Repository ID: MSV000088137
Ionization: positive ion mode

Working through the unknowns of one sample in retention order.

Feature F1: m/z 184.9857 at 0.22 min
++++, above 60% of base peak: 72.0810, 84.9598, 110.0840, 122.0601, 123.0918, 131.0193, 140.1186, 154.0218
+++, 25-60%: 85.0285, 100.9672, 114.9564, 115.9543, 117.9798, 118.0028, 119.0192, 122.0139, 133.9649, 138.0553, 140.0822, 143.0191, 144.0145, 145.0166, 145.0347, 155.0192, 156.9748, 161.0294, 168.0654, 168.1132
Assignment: Reads as inorganic or metal-containing ion. This scan alone may not settle the call. Confidence 0.78.

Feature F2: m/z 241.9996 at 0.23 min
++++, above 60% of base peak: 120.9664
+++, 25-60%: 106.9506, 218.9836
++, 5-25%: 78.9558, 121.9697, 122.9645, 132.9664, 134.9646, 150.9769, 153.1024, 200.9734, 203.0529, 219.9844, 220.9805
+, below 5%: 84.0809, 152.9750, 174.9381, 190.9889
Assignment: Reads as inorganic or metal-containing ion. Confidence 0.80.

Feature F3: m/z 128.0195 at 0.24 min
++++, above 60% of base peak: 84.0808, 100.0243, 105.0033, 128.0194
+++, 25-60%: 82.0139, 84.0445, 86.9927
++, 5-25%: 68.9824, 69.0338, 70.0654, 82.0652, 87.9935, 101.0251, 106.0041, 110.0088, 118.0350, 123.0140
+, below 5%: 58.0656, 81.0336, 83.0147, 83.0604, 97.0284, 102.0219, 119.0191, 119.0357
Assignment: Likely magnesium adduct ion: MgC3H6NO3+. Confidence 0.73.

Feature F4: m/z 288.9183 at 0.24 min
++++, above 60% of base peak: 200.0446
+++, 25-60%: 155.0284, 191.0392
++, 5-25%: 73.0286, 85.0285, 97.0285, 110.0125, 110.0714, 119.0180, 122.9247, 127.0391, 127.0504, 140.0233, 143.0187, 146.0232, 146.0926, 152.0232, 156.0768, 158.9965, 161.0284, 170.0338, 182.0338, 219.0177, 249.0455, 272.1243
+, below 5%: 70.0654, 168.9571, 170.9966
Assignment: Reads as inorganic or metal-containing ion. This scan alone may not settle the call. Confidence 0.73.

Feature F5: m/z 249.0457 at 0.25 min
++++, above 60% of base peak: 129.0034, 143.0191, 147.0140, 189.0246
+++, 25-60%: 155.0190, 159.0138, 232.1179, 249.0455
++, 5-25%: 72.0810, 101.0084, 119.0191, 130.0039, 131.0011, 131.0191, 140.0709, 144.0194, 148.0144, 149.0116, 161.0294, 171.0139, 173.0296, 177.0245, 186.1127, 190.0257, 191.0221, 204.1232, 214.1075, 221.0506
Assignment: Neutral losses: C2H4O2 to 189.0246.

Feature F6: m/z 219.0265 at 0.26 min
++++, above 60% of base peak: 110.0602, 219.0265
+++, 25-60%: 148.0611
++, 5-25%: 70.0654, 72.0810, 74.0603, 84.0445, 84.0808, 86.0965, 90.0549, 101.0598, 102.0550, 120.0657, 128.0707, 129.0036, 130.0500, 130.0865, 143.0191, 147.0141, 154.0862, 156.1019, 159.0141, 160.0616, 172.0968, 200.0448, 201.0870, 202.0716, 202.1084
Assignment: By mass alone: 130.0500 C5H8NO3+, 102.0550 C4H8NO2+, 90.0549 C3H8NO2+, 84.0445 C4H6NO+, 74.0603 C3H8NO+, 70.0654 C4H8N+. Possible markers: 84.0445 (glutamate or glutamine fragment).

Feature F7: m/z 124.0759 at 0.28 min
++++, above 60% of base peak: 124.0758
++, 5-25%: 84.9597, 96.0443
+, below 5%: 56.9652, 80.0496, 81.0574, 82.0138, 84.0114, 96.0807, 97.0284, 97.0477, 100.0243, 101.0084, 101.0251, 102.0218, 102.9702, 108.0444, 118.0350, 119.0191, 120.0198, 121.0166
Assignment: Likely formula C7H9NO ([M+H]+, ion C7H10NO+).

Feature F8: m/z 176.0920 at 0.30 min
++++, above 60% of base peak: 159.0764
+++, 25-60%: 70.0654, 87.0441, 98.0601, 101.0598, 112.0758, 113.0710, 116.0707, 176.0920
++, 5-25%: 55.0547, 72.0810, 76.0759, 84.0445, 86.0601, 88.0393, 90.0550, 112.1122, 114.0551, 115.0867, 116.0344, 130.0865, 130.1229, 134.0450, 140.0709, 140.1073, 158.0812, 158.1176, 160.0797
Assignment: Likely formula C7H13NO4 ([M+H]+, ion C7H14NO4+). Confidence 0.95.
Peak assignments: 55.0547 C4H7+ (loss of C3H7NO4); 70.0654 C4H8N+ (loss of C3H6O4); 72.0810 C4H10N+ (loss of C3H4O4); 76.0759 C3H10NO+ (loss of C4H4O3); 84.0445 C4H6NO+ (loss of C3H8O3); 86.0601 C4H8NO+ (loss of C3H6O3); 87.0441 C4H7O2+ (loss of C3H7NO2); 88.0393 C3H6NO2+ (loss of C4H8O2); 90.0550 C3H8NO2+ (loss of C4H6O2); 98.0601 C5H8NO+ (loss of C2H6O3); 101.0598 C5H9O2+ (loss of C2H5NO2); 112.0758 C6H10NO+ (loss of CH2O2 + H2O); 114.0551 C5H8NO2+ (loss of C2H6O2); 116.0344 C4H6NO3+ (loss of C3H8O); 116.0707 C5H10NO2+ (loss of C2H4O2); 130.0865 C6H12NO2+ (loss of CH2O2); 134.0450 C4H8NO4+ (loss of C3H6); 140.0709 C7H10NO2+ (loss of 2 H2O); 158.0812 C7H12NO3+ (loss of H2O); 176.0920 C7H14NO4+ (precursor)

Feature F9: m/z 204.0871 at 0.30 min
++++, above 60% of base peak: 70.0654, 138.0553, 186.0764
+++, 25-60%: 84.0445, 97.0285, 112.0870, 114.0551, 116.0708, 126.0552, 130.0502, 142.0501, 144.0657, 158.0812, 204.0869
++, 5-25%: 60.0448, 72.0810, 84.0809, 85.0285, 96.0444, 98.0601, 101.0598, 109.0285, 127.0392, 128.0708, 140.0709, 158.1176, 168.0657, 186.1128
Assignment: Likely formula C8H13NO5 ([M+H]+, ion C8H14NO5+). Confidence 0.80.
Peak assignments: 60.0448 C2H6NO+ (loss of C6H8O4); 70.0654 C4H8N+ (loss of C4H6O5); 72.0810 C4H10N+ (loss of C4H4O5); 84.0445 C4H6NO+ (loss of C4H8O4); 84.0809 C5H10N+ (loss of C3H4O5); 85.0285 C4H5O2+ (loss of C4H9NO3); 96.0444 C5H6NO+ (loss of C3H8O4); 97.0285 C5H5O2+ (loss of C3H9NO3); 98.0601 C5H8NO+ (loss of C3H6O4); 101.0598 C5H9O2+ (loss of C3H5NO3); 109.0285 C6H5O2+ (loss of C2H9NO3); 114.0551 C5H8NO2+ (loss of C3H6O3); 116.0708 C5H10NO2+ (loss of C3H4O3); 126.0552 C6H8NO2+ (loss of C2H6O3); 127.0392 C6H7O3+ (loss of C2H7NO2); 128.0708 C6H10NO2+ (loss of C2H4O3); 130.0502 C5H8NO3+ (loss of C3H6O2); 138.0553 C7H8NO2+ (loss of CH6O3); 140.0709 C7H10NO2+ (loss of CH2O2 + H2O); 142.0501 C6H8NO3+ (loss of C2H6O2); 144.0657 C6H10NO3+ (loss of C2H4O2); 158.0812 C7H12NO3+ (loss of CH2O2); 168.0657 C8H10NO3+ (loss of 2 H2O); 186.0764 C8H12NO4+ (loss of H2O); 204.0869 C8H14NO5+ (precursor)

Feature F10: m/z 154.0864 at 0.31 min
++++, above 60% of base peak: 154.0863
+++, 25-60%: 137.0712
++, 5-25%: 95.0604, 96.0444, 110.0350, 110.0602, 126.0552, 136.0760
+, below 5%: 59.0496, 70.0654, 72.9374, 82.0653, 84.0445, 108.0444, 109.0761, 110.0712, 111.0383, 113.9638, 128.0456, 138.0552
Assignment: Ion formula probably C8H12NO2+.

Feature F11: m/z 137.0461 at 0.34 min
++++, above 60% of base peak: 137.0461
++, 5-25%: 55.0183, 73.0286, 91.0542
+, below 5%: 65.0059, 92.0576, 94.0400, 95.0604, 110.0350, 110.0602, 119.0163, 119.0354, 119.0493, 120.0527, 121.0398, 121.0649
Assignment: Ion formula C5H5N4O+; adduct and structure open.

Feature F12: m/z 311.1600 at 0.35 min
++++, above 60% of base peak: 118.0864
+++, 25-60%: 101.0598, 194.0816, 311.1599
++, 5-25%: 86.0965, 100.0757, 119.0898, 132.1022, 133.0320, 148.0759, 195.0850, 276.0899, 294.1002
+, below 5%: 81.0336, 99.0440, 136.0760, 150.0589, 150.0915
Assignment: Candidate ion formulas, none certain: C15H23N2O5+, score 0.81. Top candidate: [M+H]+ of C15H22N2O5. If C15H23N2O5+: main product ions: 194.0816 C10H12NO3+, 148.0759 C9H10NO+, 132.1022 C6H14NO2+, 118.0864 C5H12NO2+, 101.0598 C5H9O2+, 100.0757 C5H10NO+, 86.0965 C5H12N+, 81.0336 C5H5O+.

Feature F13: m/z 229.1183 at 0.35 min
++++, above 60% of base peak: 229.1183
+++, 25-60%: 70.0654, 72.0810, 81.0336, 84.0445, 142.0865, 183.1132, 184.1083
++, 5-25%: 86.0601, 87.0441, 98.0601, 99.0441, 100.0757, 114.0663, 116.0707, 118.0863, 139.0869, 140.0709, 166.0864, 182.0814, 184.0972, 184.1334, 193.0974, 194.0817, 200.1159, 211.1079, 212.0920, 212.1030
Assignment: Likely formula C10H16N2O4 ([M+H]+, ion C10H17N2O4+). Likely class: Carboxylic acids and derivatives. Confidence 0.88.
Peak assignments: 70.0654 C4H8N+ (loss of C6H9NO4); 72.0810 C4H10N+ (loss of C6H7NO4); 81.0336 C5H5O+ (loss of C5H12N2O3); 84.0445 C4H6NO+ (loss of C6H11NO3); 86.0601 C4H8NO+ (loss of C6H9NO3); 87.0441 C4H7O2+ (loss of C6H10N2O2); 98.0601 C5H8NO+ (loss of C5H9NO3); 99.0441 C5H7O2+ (loss of C5H10N2O2); 100.0757 C5H10NO+ (loss of C5H7NO3); 116.0707 C5H10NO2+ (loss of C5H7NO2); 118.0863 C5H12NO2+ (loss of C5H5NO2); 139.0869 C7H11N2O+ (loss of C3H6O3); 140.0709 C7H10NO2+ (loss of C3H7NO2); 142.0865 C7H12NO2+ (loss of C3H5NO2); 166.0864 C9H12NO2+ (loss of CH5NO2); 182.0814 C9H12NO3+ (loss of CH5NO); 183.1132 C9H15N2O2+ (loss of CH2O2); 184.0972 C9H14NO3+ (loss of CH3NO); 193.0974 C10H13N2O2+ (loss of 2 H2O); 194.0817 C10H12NO3+ (loss of H2O + NH3); 211.1079 C10H15N2O3+ (loss of H2O); 212.0920 C10H14NO4+ (loss of NH3); 229.1183 C10H17N2O4+ (precursor)

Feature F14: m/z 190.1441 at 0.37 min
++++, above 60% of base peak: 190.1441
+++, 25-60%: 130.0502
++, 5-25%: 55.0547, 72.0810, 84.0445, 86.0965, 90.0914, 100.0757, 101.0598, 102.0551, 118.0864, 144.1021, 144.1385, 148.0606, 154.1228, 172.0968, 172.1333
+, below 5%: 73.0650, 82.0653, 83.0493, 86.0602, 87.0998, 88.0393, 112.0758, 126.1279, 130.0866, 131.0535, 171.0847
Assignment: Likely formula C9H19NO3 ([M+H]+, ion C9H20NO3+). Confidence 0.96.
Peak assignments: 55.0547 C4H7+ (loss of C5H13NO3); 72.0810 C4H10N+ (loss of C5H10O3); 73.0650 C4H9O+ (loss of C5H11NO2); 82.0653 C5H8N+ (loss of C4H12O3); 83.0493 C5H7O+ (loss of C4H13NO2); 84.0445 C4H6NO+ (loss of C5H14O2); 86.0602 C4H8NO+ (loss of C5H12O2); 86.0965 C5H12N+ (loss of C4H8O3); 88.0393 C3H6NO2+ (loss of C6H14O); 90.0914 C4H12NO+ (loss of C5H8O2); 100.0757 C5H10NO+ (loss of C4H10O2); 101.0598 C5H9O2+ (loss of C4H11NO); 102.0551 C4H8NO2+ (loss of C5H12O); 112.0758 C6H10NO+ (loss of C3H10O2); 118.0864 C5H12NO2+ (loss of C4H8O); 126.1279 C8H16N+ (loss of CH2O2 + H2O); 130.0866 C6H12NO2+ (loss of C3H8O); 144.1021 C7H14NO2+ (loss of C2H6O); 144.1385 C8H18NO+ (loss of CH2O2); 154.1228 C9H16NO+ (loss of 2 H2O); 172.1333 C9H18NO2+ (loss of H2O); 190.1441 C9H20NO3+ (precursor)
Ranked candidates for C9H19NO3 [M+H]+: CC(O)C(C)NCCCCC(=O)O (in silico) 8%; 5-(4-hydroxybutylamino)pentanoic acid, O=C(O)CCCCNCCCCO 7%; something else 85%

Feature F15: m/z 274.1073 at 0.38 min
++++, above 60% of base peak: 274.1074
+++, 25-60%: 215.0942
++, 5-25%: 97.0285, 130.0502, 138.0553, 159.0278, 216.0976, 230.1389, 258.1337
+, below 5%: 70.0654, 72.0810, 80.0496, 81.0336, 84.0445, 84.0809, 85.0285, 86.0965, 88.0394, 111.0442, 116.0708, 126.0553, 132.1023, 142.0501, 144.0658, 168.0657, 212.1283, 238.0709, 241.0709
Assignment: Ion formula probably C15H16NO4+. The call may need more than this one scan. Confidence 0.73.
Peak assignments: 70.0654 C4H8N+; 72.0810 C4H10N+; 80.0496 C5H6N+ (loss of C10H10O4); 81.0336 C5H5O+ (loss of C10H11NO3); 84.0445 C4H6NO+ (loss of C11H10O3); 84.0809 C5H10N+ (loss of C10H6O4); 85.0285 C4H5O2+ (loss of C11H11NO2); 88.0394 C3H6NO2+ (loss of C12H10O2); 97.0285 C5H5O2+ (loss of C10H11NO2); 111.0442 C6H7O2+ (loss of C9H9NO2); 116.0708 C5H10NO2+ (loss of C10H6O2); 126.0553 C6H8NO2+ (loss of C9H8O2); 130.0502 C5H8NO3+ (loss of C10H8O); 138.0553 C7H8NO2+ (loss of C8H8O2); 142.0501 C6H8NO3+ (loss of C9H8O); 144.0658 C6H10NO3+ (loss of C9H6O); 168.0657 C8H10NO3+ (loss of C7H6O); 215.0942 C13H13NO2+•; 274.1074 C15H16NO4+ (precursor)

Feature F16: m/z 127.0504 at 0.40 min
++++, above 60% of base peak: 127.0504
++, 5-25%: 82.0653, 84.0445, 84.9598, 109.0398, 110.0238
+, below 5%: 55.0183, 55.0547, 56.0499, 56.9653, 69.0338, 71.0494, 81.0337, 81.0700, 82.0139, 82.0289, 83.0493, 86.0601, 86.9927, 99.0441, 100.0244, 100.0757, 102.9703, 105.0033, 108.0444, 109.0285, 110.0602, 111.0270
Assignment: Likely formula C5H6N2O2 ([M+H]+, ion C5H7N2O2+).

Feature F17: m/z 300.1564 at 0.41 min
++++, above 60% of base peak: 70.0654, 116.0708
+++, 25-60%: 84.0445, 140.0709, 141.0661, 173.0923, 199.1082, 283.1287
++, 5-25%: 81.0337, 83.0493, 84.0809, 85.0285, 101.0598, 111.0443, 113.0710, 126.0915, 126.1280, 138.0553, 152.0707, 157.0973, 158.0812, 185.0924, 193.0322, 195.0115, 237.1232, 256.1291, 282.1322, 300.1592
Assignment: Candidate ion formulas, none certain: C13H22N3O5+, score 0.64. Top candidate: [M+H]+ of C13H21N3O5. If C13H22N3O5+: assigned ions: 283.1287 C13H19N2O5+, 256.1291 C11H18N3O4+, 237.1232 C12H17N2O3+, 199.1082 C9H15N2O3+, 185.0924 C8H13N2O3+, 173.0923 C7H13N2O3+, 158.0812 C7H12NO3+, 157.0973 C7H13N2O2+, 152.0707 C8H10NO2+, 141.0661 C6H9N2O2+, 140.0709 C7H10NO2+, 138.0553 C7H8NO2+, 126.1280 C8H16N+, 126.0915 C7H12NO+, 116.0708 C5H10NO2+, 113.0710 C5H9N2O+, 111.0443 C6H7O2+, 101.0598 C5H9O2+, 85.0285 C4H5O2+, 84.0809 C5H10N+, 84.0445 C4H6NO+, 83.0493 C5H7O+, 81.0337 C5H5O+, 70.0654 C4H8N+.

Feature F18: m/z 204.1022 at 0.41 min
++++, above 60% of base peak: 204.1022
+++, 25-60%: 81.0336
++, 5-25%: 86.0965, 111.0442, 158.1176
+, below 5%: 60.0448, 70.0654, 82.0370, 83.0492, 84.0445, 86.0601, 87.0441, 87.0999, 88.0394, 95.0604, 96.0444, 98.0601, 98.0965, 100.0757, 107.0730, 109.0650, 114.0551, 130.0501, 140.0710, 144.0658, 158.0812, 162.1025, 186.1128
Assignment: Ion formula probably C12H14NO2+. This scan alone may not settle the call. Confidence 0.83.
Peak assignments: 60.0448 C2H6NO+ (loss of C10H8O); 70.0654 C4H8N+ (loss of C8H6O2); 81.0336 C5H5O+ (loss of C7H9NO); 83.0492 C5H7O+ (loss of C7H7NO); 84.0445 C4H6NO+ (loss of C8H8O); 86.0601 C4H8NO+ (loss of C8H6O); 87.0441 C4H7O2+ (loss of C8H7N); 88.0394 C3H6NO2+ (loss of C9H8); 96.0444 C5H6NO+ (loss of C7H8O); 98.0601 C5H8NO+ (loss of C7H6O); 100.0757 C5H10NO+ (loss of C7H4O); 109.0650 C7H9O+ (loss of C5H5NO); 111.0442 C6H7O2+ (loss of C6H7N); 114.0551 C5H8NO2+ (loss of C7H6); 204.1022 C12H14NO2+ (precursor)

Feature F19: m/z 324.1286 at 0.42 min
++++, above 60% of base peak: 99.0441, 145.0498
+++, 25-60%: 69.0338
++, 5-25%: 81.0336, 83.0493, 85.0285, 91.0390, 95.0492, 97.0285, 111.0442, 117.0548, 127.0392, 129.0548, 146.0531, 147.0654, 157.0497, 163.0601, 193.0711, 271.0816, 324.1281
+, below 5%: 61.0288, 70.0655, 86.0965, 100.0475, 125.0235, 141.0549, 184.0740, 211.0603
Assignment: Likely formula C12H18O9 ([M+NH4]+, ion C12H22NO9+). Confidence 0.81.
Peak assignments: 61.0288 C2H5O2+; 69.0338 C4H5O+; 81.0336 C5H5O+; 83.0493 C5H7O+; 85.0285 C4H5O2+; 91.0390 C3H7O3+; 95.0492 C6H7O+; 97.0285 C5H5O2+; 99.0441 C5H7O2+; 111.0442 C6H7O2+; 117.0548 C5H9O3+; 127.0392 C6H7O3+ (loss of C6H15NO6); 129.0548 C6H9O3+ (loss of C6H13NO6); 145.0498 C6H9O4+ (loss of C6H13NO5); 147.0654 C6H11O4+ (loss of C6H11NO5); 157.0497 C7H9O4+ (loss of C5H13NO5); 163.0601 C6H11O5+ (loss of C6H11NO4); 193.0711 C7H13O6+ (loss of C5H9NO3); 211.0603 C10H11O5+ (loss of C2H11NO4); 271.0816 C12H15O7+ (loss of 2 H2O + NH3); 324.1281 C12H22NO9+ (precursor)
